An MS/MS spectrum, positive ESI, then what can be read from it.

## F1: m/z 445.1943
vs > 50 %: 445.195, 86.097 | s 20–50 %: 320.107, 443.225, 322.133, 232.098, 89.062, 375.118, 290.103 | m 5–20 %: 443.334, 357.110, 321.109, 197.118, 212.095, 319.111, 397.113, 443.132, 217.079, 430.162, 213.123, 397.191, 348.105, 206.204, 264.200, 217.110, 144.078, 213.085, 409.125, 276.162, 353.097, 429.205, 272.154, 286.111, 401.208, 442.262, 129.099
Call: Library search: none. No formula scored well. Precursor loses CH4S to 397.191. Low-mass fragments fit 86.097 C5H12N+. Observed at 3.6 min.

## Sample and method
Species: Mus musculus
MS platform: maXis
Genotype: wild type
Antibiotics: none
Health: obese only
Strain: C57Bl/6
Time: 6 months
Extract: ethanol-water (9:1)
Method: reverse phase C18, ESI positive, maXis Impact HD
Material: feces
Treatment: high-fat diet
Data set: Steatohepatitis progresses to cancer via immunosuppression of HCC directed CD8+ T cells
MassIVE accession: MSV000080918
